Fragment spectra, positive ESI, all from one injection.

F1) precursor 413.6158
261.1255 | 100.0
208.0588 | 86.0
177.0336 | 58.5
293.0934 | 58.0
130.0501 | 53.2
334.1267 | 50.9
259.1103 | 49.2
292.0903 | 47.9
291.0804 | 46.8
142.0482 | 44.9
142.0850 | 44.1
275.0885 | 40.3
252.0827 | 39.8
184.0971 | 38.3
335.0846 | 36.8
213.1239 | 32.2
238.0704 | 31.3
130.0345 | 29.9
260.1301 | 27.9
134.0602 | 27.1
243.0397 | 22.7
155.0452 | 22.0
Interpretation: By mass alone: 155.0452 C6H7N2O3+, 130.0501 C5H8NO3+. Eluted at 0.7 min.

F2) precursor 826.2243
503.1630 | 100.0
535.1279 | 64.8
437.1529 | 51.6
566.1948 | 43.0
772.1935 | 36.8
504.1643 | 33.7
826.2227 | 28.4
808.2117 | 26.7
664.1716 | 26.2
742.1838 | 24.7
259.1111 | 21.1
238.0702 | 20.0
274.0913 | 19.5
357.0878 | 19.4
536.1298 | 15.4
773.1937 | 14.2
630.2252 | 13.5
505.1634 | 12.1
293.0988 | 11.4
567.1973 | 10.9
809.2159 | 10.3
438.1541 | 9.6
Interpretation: Losses from the precursor: H2O to 808.2117, 3 H2O to 772.1935, C6H10O5 to 664.1716. Eluted at 0.7 min.

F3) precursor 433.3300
119.0857 | 100.0 C9H11+
135.0802 | 60.3 C9H11O+
107.0853 | 25.1 C8H11+
136.0842 | 10.2
120.0881 | 10.1
111.0438 | 5.1 C6H7O2+
129.0536 | 4.4
147.0624 | 4.1
281.1384 | 3.7
415.2139 | 3.5
85.0314 | 3.2
91.0542 | 3.2
83.0510 | 2.9
303.1187 | 2.3
104.0600 | 2.2
108.0889 | 1.9
133.0651 | 1.7
Interpretation: Best ion formula, uncertain: C27H45O4+. Confidence 0.52. Eluted at 5.8 min.

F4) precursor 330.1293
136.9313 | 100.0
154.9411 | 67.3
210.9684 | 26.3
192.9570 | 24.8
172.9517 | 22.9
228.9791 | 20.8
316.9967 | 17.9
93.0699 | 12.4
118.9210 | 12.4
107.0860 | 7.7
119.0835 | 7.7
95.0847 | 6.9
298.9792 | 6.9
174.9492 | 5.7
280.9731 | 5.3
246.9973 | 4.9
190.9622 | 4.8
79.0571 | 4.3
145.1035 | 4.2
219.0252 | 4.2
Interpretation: By mass alone: 107.0860 C8H11+, 93.0699 C7H9+. Eluted at 6.1 min.

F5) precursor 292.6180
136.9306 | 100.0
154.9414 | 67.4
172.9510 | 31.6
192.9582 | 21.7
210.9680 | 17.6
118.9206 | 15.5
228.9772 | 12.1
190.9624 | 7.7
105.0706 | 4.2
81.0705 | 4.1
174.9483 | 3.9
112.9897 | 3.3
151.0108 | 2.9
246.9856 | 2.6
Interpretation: Likely inorganic or metal-containing ion. Confidence 0.80. Eluted at 6.2 min.

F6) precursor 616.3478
313.2727 | 100.0 C19H37O3+
532.3029 | 53.8 C26H47NO8P+ (loss of CH8O4)
188.0900 | 35.4
314.2780 | 30.2
539.9999 | 20.9
206.1029 | 19.1 C8H16NO5+
152.0687 | 11.8
558.0159 | 11.8
514.2927 | 11.6 C26H45NO7P+ (loss of CH10O5)
533.3098 | 11.3 C23H50O11P+ (loss of C4H5NO)
140.0715 | 10.2 C7H10NO2+
122.0586 | 9.7
393.9676 | 9.4
220.0366 | 9.2 C7H11NO5P+
562.3197 | 9.2
475.9941 | 8.9
413.9759 | 8.7
455.9880 | 7.3
331.9519 | 6.6
Interpretation: C27H55NO12P+; most likely C27H54NO12P as [M+H]+. No structure assigned. This scan alone may not settle the call. Confidence 0.87. Eluted at 6.3 min.
Chance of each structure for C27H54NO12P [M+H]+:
  CCCCCCCCCCCCCCCC(=O)OCC(O)COP(=O)(O)OCCNCC1(O)OCC(O)C(O)C1O (0.17)
  CCCCCCCCCCCCCCCC(=O)OC(CO)COP(=O)(O)OCCNCC1(O)OCC(O)C(O)C1O (0.11)
  none of these (0.72)

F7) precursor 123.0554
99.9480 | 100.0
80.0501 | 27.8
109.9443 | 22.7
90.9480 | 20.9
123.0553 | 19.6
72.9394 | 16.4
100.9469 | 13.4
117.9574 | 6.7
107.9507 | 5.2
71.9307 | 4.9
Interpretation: Likely inorganic or metal-containing ion. Confidence 0.80. Eluted at 12.4 min.

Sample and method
Species: Mus musculus
Instrument: impact
Method: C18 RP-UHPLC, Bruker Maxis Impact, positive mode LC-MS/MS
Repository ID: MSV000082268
